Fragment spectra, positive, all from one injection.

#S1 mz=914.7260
277.2179|8 <C18H29O2+> / 577.5241|9 / 595.4720|31 <C39H63O4+> / 599.5068|11 / 601.5199|20 <C39H69O4+> / 603.5349|28 <C39H71O4+> / 615.4965|73 <C39H67O5+> / 617.5134|25 <C39H69O5+> / 879.7439|21 / 897.7516|100
Assignment: Best ion formula, uncertain: C59H96NO6+. Confidence 0.89. Observed at 9.4 min.

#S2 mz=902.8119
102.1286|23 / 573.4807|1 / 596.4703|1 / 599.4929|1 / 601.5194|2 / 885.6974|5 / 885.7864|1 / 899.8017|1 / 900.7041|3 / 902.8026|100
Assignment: Best ion formula, uncertain: C57H106NO6+. The selected precursor is its M+2 isotope peak. Confidence 0.66. Observed at 9.9 min.

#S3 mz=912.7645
88.1141|4 / 575.4993|2 / 577.5160|12 <C37H69O4+> / 599.5033|4 <C39H67O4+> / 601.5183|22 <C39H69O4+> / 603.5339|22 <C39H71O4+> / 613.4826|2 <C39H65O5+> / 625.5170|5 <C41H69O4+> / 895.7321|11 / 912.7716|100 <C57H102NO7+ (precursor)>
Assignment: Best ion formula, uncertain: C57H102NO7+. Observed at 9.8 min.

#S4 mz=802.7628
264.2682|15 <C18H34N+> / 481.4240|6 <C30H57O4+> / 502.4957|16 <C34H64NO+> / 503.4044|6 / 505.4233|11 <C32H57O4+> / 545.4518|6 / 573.4910|9 / 579.5270|8 / 601.5203|26 / 784.7514|100 <C52H98NO3+ loss of H2O>
Assignment: [M+H]+ of C52H99NO4; a weak lead is CCCCCCCCC=CCCCCCCCC(=O)OCC(NC(=O)CCCCCCCCCCCCCCC)C(O)C=CCCCCCCCCCCCCC or something close to it. Confidence 0.50. Observed at 9.6 min.
Ranked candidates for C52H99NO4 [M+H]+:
  CCCCCCCCC=CCCCCCCCC(=O)OCC(NC(=O)CCCCCCCCCCCCCCC)C(O)C=CCCCCCCCCCCCCC, p=0.50
  CCCCCCCCC=CCCCCCCCC(=O)NC(COC(=O)CCCCCCCCCCCCCCC)C(O)C=CCCCCCCCCCCCCC, p=0.16
  other, p=0.34

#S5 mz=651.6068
81.0717|3 / 243.2078|1 / 257.2278|1 / 287.2734|2 <C21H35+> / 301.2883|1 / 349.3096|1 / 363.3255|18 <C24H43O2+> / 369.3515|34 <C27H45+> / 375.3243|4 <C25H43O2+> / 651.6060|100 <C45H79O2+ (precursor)>
Assignment: A weak lead: CE 18:1, C45H78O2, [M+H]+. Confidence 0.60. Observed at 10.9 min.

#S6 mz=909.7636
59.0634|4 / 576.5075|1 / 586.4932|1 / 597.4696|1 / 621.4709|1 / 824.6821|16 <C52H90NO6+ loss of C5H11N> / 827.6804|1 / 892.7021|2 / 899.7061|4 / 909.7626|100 <C57H101N2O6+ (precursor)>
Assignment: Best ion formula, uncertain: C57H101N2O6+. This ion alone may not settle the call. Confidence 0.65. Observed at 9.8 min.

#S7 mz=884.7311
549.4884|2 <C35H65O4+> / 573.4859|19 <C37H65O4+> / 575.5032|26 <C37H67O4+> / 577.5140|8 / 599.4984|3 / 601.5163|3 <C39H69O4+> / 611.4625|2 / 849.7021|2 <C55H93O6+ loss of H2O + NH3> / 867.7014|12 / 884.7358|100 <C55H98NO7+ (precursor)>
Assignment: Best ion formula, uncertain: C55H98NO7+. Observed at 9.6 min.

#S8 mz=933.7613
59.0642|3 / 88.1126|1 <C5H14N+> / 772.6490|1 <C48H86NO6+> / 848.6707|15 <C53H88N2O6+•> / 873.6196|2 / 873.6560|12 / 874.6429|1 / 875.6865|4 <C55H91N2O6+ loss of C4H10> / 924.7236|2 / 933.7635|100 <C59H101N2O6+ (precursor)>
Assignment: Best ion formula, uncertain: C59H101N2O6+. This ion alone may not settle the call. Confidence 0.82. Observed at 9.8 min.

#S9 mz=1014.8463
88.1121|10 / 623.4962|3 <C40H65NO4+•> / 625.5185|4 <C41H69O4+> / 850.6901|6 <C54H92NO6+> / 929.7377|7 / 979.8195|2 <C66H107O5+ loss of H2O + NH3> / 997.6713|3 / 997.6955|3 / 997.7725|2 / 1014.8419|100 <C66H112NO6+ (precursor)>
Assignment: Best ion formula, uncertain: C66H112NO6+. Confidence 0.72. Observed at 10.0 min.

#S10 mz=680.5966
295.2261|8 <C18H31O3+> / 369.3525|100 <C27H45+> / 495.2678|2 / 551.3376|5 / 607.3938|4 / 663.4550|13 / 663.5705|27 <C45H75O3+ loss of NH3> / 680.5992|12 <C45H78NO3+ (precursor)>
Assignment: [M+NH4]+ of C45H74O3; a weak lead is CCCc1oc(CCCCCCCCC(=O)OC2CCC3(C)C(=CCC4C3CCC3(C)C(C(C)CCCC(C)C)CCC43)C2)c(C)c1C or something close to it. Confidence 0.53. Observed at 10.0 min.
Ranked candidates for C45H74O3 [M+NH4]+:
  CCCCCc1oc(CCCCCCC(=O)OC2CCC3(C)C(=CCC4C3CCC3(C)C(C(C)CCCC(C)C)CCC43)C2)c(C)c1C, p=0.14
  CCCc1oc(CCCCCCCCC(=O)OC2CCC3(C)C(=CCC4C3CCC3(C)C(C(C)CCCC(C)C)CCC43)C2)c(C)c1C, p=0.10
  other, p=0.76

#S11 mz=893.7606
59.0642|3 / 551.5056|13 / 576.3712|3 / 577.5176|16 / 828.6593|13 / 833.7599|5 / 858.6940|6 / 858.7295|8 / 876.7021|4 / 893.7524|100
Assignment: Best ion formula, uncertain: C56H102NaO6+. This ion alone may not settle the call. Observed at 10.5 min.

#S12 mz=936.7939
88.1136|11 / 339.2883|9 <C21H39O3+> / 599.5033|4 <C39H67O4+> / 615.4980|11 <C39H67O5+> / 623.5017|7 <C41H67O4+> / 625.5166|100 <C41H69O4+> / 627.5292|12 / 649.5193|7 <C43H69O4+> / 901.7299|5 / 919.7341|40
Assignment: Ion C60H106NO6+, likely [M+NH4]+ of C60H102O6; structure open. Confidence 0.81. Observed at 9.7 min.

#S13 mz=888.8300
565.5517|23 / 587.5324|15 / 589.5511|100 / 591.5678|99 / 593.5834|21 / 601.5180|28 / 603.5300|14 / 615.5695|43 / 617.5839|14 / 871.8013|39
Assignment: The ion is C57H110NO5+. Observed at 11.0 min.

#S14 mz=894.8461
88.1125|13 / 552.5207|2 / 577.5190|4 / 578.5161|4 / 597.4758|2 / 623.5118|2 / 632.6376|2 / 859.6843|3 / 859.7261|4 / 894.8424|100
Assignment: Best ion formula, uncertain: C56H112NO6+. Observed at 10.5 min.

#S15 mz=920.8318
491.3808|12 / 575.4998|32 / 601.5133|51 / 603.5315|100 <C39H71O4+> / 605.5461|33 / 620.5272|11 <C38H70NO5+> / 775.6538|12 / 860.6225|15 / 885.7936|64 <C57H105O6+ loss of H2O + NH3> / 903.7987|34 <C57H107O7+ loss of NH3>
Assignment: Best ion formula, uncertain: C57H110NO7+. Observed at 9.7 min.

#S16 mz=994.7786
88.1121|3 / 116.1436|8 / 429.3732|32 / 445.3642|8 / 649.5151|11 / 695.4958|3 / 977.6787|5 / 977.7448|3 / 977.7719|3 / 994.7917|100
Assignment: Best ion formula, uncertain: C65H102NO6+. The selected precursor is its M+2 isotope peak. Confidence 0.61. Observed at 10.0 min.

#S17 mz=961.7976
59.0634|3 / 88.1135|1 / 599.5018|1 / 876.7097|16 <C56H94NO6+ loss of C5H11N> / 901.7025|13 / 902.6905|1 / 903.7385|4 <C59H99O6+ loss of C2H6N2> / 926.7881|2 / 944.8077|1 / 961.7950|100 <C61H105N2O6+ (precursor)>
Assignment: Best ion formula, uncertain: C61H105N2O6+. This ion alone may not settle the call. Confidence 0.76. Observed at 10.0 min.

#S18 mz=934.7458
88.1131|3 / 339.2889|2 <C21H39O3+> / 613.4802|3 <C39H65O5+> / 615.5012|2 <C39H67O5+> / 623.5009|20 <C41H67O4+> / 625.5175|14 <C41H69O4+> / 649.5143|2 / 899.7472|2 / 917.7181|8 <C59H97O7+ loss of NH3> / 934.7502|100 <C59H100NO7+ (precursor)>
Assignment: Ion C59H100NO7+, likely [M+NH4]+ of C59H96O7; structure open. Confidence 0.87. Observed at 9.5 min.

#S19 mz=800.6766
161.1329|2 / 499.3679|1 / 501.3948|10 <C32H53O4+> / 527.4088|18 <C34H55O4+> / 529.4235|1 / 577.5182|51 <C37H69O4+> / 795.6563|1 / 800.6770|100 <C50H90NO6+ (precursor)>
Assignment: Best ion formula, uncertain: C50H90NO6+. Observed at 9.6 min.

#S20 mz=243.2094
91.0557|4 / 95.0876|4 / 105.0721|5 / 121.1010|4 <C9H13+> / 133.1006|5 <C10H13+> / 135.1171|9 <C10H15+> / 145.1062|4 / 147.1180|14 <C11H15+ loss of C7H12> / 161.1330|13 <C12H17+ loss of C6H10> / 243.2108|100 <C18H27+ (precursor)>
Assignment: Best ion formula, uncertain: C18H27+. Confidence 0.55. Observed at 10.9 min.
Ranked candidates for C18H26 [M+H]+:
  CC12CC=C3C4CCCCC4=CCC3C1CCC2, p=0.20
  CC12CC=C3C4CCCC=C4CCC3C1CCC2, p=0.07
  CC12C=CC3C4CCCCC4=CCC3C1CCC2, p=0.06
  other, p=0.67

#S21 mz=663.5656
369.3510|84 <C27H45+> / 495.2658|12 / 551.3143|7 / 551.3383|8 / 562.3960|12 / 576.4009|11 / 576.4294|12 / 607.3958|9 / 646.6592|6 / 663.5721|100 <C45H75O3+ (precursor)>
Assignment: Best ion formula, uncertain: C45H75O3+. Confidence 0.59. Observed at 10.0 min.

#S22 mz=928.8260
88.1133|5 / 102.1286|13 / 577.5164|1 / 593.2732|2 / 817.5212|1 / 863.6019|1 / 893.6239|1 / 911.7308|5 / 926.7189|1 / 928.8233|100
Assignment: Small ions: 102.1286 C6H16N+, 88.1133 C5H14N+. No confident formula. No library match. Observed at 10.0 min.

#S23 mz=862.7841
88.1141|29 / 547.4721|1 <C35H63O4+> / 549.4842|6 / 563.4709|1 / 575.5024|26 <C37H67O4+> / 577.5173|15 <C37H69O4+> / 589.4797|2 / 603.5331|11 <C39H71O4+> / 845.7193|4 / 862.7729|100
Assignment: The ion is C54H104NO6+. Confidence 0.98. Observed at 9.8 min.

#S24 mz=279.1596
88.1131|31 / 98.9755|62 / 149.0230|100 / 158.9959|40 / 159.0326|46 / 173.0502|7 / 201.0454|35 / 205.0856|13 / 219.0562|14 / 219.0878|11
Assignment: Likely calcium adduct ion: CaC10H27N2O4+. Confidence 0.73. Observed at 11.1 min.

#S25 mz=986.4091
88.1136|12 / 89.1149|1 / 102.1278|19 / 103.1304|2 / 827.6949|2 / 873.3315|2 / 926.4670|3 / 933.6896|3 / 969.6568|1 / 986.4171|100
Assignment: Small ions: 102.1278 C6H16N+. No confident formula. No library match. Observed at 10.5 min.

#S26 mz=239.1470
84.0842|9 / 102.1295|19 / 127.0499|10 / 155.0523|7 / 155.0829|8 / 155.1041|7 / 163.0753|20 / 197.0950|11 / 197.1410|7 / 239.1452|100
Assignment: No confident formula. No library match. Observed at 11.0 min.

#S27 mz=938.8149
88.1138|13 / 577.5163|3 <C37H69O4+> / 601.5163|5 <C39H69O4+> / 603.5352|4 <C39H71O4+> / 623.5110|2 <C37H69NO6+•> / 625.5153|2 <C41H69O4+> / 627.5347|12 <C41H71O4+> / 629.5424|2 <C40H71NO4+•> / 921.7521|5 / 938.8038|100
Assignment: The ion is C60H108NO6+. Confidence 0.98. Observed at 9.8 min.

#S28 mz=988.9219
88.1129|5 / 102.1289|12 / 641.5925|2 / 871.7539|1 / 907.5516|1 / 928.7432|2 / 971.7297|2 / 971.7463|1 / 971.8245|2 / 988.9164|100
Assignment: Small ions: 102.1289 C6H16N+, 88.1129 C5H14N+. No confident formula. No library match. Observed at 10.8 min.

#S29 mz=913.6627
88.1133|18 / 599.5022|9 <C39H67O4+> / 600.5058|18 <C41H69K+•> / 601.5170|52 <C39H69O4+> / 602.5202|100 <C41H71K+•> / 614.4792|3 / 615.4985|2 / 616.4984|3 / 896.7324|36 / 913.6597|53 <C57H94KO6+ (precursor)>
Assignment: Best ion formula, uncertain: C57H94KO6+. Observed at 9.7 min.

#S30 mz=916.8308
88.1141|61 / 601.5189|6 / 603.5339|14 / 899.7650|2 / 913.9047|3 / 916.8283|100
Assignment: The ion is C58H110NO6+. A better scan would help confirm this. Observed at 10.1 min.

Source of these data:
Run type: pooled QC
Method: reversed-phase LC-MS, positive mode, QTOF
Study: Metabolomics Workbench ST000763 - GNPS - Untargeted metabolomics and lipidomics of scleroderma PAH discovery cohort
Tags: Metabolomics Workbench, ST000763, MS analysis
